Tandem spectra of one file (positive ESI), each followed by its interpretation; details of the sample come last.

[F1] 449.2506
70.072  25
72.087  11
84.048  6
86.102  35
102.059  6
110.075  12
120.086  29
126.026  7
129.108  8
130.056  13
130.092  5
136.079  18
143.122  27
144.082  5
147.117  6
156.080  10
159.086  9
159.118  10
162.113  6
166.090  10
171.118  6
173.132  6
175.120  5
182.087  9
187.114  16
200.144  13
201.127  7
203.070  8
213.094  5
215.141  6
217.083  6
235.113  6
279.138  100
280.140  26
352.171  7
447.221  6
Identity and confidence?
Small ions: 171.118 C13H15+, 159.118 C12H15+, 144.082 C10H10N+. Eluted at 3.4 min.

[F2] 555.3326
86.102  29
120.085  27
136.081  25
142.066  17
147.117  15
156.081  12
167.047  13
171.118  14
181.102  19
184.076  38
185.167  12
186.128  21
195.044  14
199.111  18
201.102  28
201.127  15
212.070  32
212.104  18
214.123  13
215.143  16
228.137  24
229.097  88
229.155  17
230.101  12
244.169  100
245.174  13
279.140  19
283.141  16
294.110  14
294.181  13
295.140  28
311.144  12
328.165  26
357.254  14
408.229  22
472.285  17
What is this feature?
Small ions: 171.118 C13H15+, 142.066 C10H8N+. Eluted at 3.5 min.

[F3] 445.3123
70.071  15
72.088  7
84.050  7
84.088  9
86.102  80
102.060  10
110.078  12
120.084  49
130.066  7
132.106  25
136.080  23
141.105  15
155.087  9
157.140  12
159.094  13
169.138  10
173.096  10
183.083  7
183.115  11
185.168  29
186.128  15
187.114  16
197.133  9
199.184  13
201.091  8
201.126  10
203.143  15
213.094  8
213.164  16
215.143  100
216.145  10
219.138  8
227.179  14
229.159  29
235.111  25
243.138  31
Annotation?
Small ions: 155.087 C12H11+, 130.066 C9H8N+. Eluted at 3.3 min.

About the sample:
Sample origin: Mus musculus
Instrument: impact
Preparation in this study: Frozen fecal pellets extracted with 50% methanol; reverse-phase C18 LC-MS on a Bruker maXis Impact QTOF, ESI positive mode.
This injection: health: Chagas disease (infected); extract: 50% methanol; latitude and longitude as deposited: 32.84 N, 117.26 W; method: LC-MS C18 positive ESI, maXis Impact; infection phase: post; material: feces; time: day 7 post-infection; treatment: Trypanosoma cruzi infection (CL+Luc)
Tags: Chagas, fecal, Trypanosoma cruzi
